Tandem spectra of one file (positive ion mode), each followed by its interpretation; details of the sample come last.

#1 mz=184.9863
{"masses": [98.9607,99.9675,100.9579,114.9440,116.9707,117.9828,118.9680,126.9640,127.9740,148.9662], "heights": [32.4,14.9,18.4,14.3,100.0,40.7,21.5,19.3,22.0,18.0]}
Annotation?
Reads as inorganic or metal-containing ion. A better scan would help confirm this. Elutes at 11.4 min.

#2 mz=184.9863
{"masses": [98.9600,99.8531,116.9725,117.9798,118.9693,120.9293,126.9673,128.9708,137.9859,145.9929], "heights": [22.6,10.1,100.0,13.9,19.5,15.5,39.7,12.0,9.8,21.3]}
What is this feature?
Reads as inorganic or metal-containing ion. Elutes at 11.4 min.

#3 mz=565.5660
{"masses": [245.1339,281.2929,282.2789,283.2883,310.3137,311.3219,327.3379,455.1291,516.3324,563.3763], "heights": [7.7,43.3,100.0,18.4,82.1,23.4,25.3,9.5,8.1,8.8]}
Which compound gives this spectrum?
Likely N-[2-(hexadecanoylamino)ethyl]octadecanamide, CCCCCCCCCCCCCCCCCC(=O)NCCNC(=O)CCCCCCCCCCCCCCC or a close isomer (C36H72N2O2, [M+H]+). A better scan would help confirm this. Elutes at 11.4 min.
Peak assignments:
- 281.2929 = C18H37N2+
- 282.2789 = C18H36NO+
- 327.3379 = C20H43N2O+
Possible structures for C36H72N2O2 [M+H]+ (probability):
- N-[2-(hexadecanoylamino)ethyl]octadecanamide, CCCCCCCCCCCCCCCCCC(=O)NCCNC(=O)CCCCCCCCCCCCCCC 0.74
- something else 0.26

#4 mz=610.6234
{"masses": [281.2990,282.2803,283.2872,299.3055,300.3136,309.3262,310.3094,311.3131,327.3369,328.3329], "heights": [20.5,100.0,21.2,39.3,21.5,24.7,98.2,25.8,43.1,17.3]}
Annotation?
Tentative formulas, best first: C38H80N3O2+ (score 0.34, explains 62%). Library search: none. Elutes at 11.5 min.

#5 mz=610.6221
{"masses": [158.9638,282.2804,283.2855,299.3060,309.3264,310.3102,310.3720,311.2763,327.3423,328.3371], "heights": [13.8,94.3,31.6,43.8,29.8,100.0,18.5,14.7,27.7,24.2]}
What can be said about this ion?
Tentative formulas, best first: C38H80N3O2+ (score 0.22, explains 47%). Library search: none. Elutes at 11.5 min.

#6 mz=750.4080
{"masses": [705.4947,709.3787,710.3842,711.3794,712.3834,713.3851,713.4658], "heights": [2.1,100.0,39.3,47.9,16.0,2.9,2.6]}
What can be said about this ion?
Tentative formulas, best first: C39H60NO13+ (score 0.10, explains 67%). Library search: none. Elutes at 11.7 min.

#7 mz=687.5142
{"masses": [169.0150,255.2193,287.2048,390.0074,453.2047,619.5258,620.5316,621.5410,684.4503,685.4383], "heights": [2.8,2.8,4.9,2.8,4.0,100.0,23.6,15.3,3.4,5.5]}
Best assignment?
Reads as inorganic or metal-containing ion. Elutes at 11.8 min.

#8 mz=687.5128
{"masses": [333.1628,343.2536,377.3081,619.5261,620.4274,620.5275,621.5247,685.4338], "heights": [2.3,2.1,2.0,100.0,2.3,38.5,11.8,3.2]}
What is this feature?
Reads as inorganic or metal-containing ion. Elutes at 11.8 min.

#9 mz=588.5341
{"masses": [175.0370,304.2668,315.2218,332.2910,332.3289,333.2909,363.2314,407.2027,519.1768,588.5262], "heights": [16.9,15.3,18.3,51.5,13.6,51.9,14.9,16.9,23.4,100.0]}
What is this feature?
Ion formula probably C36H71NNaO3+. This ion alone may not settle the call. Elutes at 11.9 min.

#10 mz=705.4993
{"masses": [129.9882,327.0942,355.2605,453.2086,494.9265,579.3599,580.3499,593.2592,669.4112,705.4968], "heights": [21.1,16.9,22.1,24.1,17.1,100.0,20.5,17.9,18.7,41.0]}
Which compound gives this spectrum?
Ion formula probably C45H70O4P+. Some main peaks are unassigned, so the spectrum may be mixed. Elutes at 12.0 min.

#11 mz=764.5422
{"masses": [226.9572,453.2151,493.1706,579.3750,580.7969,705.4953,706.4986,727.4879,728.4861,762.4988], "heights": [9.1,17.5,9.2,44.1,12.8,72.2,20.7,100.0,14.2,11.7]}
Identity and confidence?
Ion formula probably C40H79NO10P+. This ion alone may not settle the call. Some main peaks are unassigned, so the spectrum may be mixed. Elutes at 12.0 min.

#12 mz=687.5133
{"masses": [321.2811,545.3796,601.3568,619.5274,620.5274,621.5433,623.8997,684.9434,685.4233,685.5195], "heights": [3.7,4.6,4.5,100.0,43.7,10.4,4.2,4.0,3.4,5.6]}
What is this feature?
Reads as inorganic or metal-containing ion. Elutes at 12.0 min.

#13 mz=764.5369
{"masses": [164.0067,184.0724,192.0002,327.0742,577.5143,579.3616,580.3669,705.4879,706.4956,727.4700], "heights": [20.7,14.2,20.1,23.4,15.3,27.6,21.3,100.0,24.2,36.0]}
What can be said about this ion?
Ion formula probably C40H79NO10P+. This ion alone may not settle the call. Elutes at 12.2 min.

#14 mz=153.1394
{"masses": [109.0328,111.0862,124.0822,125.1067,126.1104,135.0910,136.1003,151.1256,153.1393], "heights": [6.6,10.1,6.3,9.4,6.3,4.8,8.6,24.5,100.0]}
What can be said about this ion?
Ion formula probably C9H17N2+. A better scan would help confirm this. Elutes at 12.2 min.

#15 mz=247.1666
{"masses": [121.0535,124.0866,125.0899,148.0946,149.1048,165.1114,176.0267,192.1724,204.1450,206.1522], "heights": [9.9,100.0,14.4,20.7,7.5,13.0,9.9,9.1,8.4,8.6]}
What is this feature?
Ion formula C12H19N6+; adduct and structure open. A better scan would help confirm this. Elutes at 12.3 min.
Peak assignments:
- 124.0866 = C6H10N3+ loss of C6H9N3

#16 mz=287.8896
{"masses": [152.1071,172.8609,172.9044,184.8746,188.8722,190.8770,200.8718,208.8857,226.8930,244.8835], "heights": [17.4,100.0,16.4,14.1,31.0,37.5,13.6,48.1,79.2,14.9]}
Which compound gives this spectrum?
Ion formula probably C4H5Cl2KNO5S+. Elutes at 12.5 min.

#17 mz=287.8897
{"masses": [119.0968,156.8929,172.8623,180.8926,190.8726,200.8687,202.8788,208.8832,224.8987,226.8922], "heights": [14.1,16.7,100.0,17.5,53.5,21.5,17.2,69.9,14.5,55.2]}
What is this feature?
Ion formula probably C4H5Cl2KNO5S+. A better scan would help confirm this. Elutes at 12.5 min.
Peak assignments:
- 172.8623 = Cl2KO2S+ loss of C4H5NO3
- 226.8922 = C3H2Cl2KO5+ loss of CH3NS

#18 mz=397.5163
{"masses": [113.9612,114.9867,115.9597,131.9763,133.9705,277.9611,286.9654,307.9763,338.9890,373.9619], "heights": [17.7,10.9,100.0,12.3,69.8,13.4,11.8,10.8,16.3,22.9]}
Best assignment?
Reads as inorganic or metal-containing ion. A better scan would help confirm this. Elutes at 12.7 min.

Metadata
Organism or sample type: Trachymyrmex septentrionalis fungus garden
Mass spectrometer: maXis
This injection: extract: DCM:MeOH 2:1; material: fungus garden; method: C18 UHPLC, maXis Q-TOF ESI
Title: 20180213 NSF FGA metadata MassIVE
Tags: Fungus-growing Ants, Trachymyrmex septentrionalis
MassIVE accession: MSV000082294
